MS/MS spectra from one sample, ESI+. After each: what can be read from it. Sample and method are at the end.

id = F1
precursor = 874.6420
184.0714 ... 1000
689.6409 ... 405 = C45H85O4+
690.6425 ... 336 = C41H89NO4P+
691.6439 ... 68
265.2666 ... 66
504.3412 ... 66 = C26H51NO6P+
808.5610 ... 56
265.2454 ... 52
352.2882 ... 52
321.2835 ... 48
342.3159 ... 48 = C24H40N+
788.5105 ... 48
138.0535 ... 47 = C7H8NO2+
183.1331 ... 47
247.2381 ... 44 = C18H31+
749.5590 ... 44 = C41H82O9P+
121.1009 ... 43 = C9H13+
141.1608 ... 42
Interpretation: Probably PS 42:1, C48H92NO10P, as [M+H]+. A better scan would help confirm this. (p = 0.72). RT = 597 s

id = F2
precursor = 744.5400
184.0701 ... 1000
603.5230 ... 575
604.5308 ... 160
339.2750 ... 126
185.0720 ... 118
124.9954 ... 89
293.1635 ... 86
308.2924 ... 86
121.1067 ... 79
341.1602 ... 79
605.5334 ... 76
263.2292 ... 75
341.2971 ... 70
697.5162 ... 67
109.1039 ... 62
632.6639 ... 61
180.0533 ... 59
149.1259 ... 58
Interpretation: Losses from the precursor: C2H8NO4P to 603.5230. Low-mass fragments fit 149.1259 C6H17N2O2+. RT = 590 s

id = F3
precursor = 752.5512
184.0701 ... 1000
361.2691 ... 615 = C23H37O3+
392.2859 ... 326 = C20H43NO4P+
203.1778 ... 284 = C15H23+
294.3114 ... 181 = C20H40N+
330.2697 ... 175
506.3524 ... 162 = C26H53NO6P+
133.0994 ... 158 = C10H13+
578.5236 ... 154
161.1293 ... 153
289.2852 ... 151 = C21H37+
204.1817 ... 142
138.0531 ... 138 = C7H8NO2+
129.0530 ... 136 = C6H9O3+
389.3008 ... 129 = C25H41O3+
588.2825 ... 126
613.5458 ... 120
186.0764 ... 117
Interpretation: Tentative composition C43H79NO7P+. (p = 0.59). RT = 591 s

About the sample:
Sample origin: Homo sapiens
Mass spectrometer: maXis
Study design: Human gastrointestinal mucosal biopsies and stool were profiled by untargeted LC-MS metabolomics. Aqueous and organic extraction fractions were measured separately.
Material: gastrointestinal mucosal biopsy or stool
Method: organic extract, maXis
Data set: Human dataset
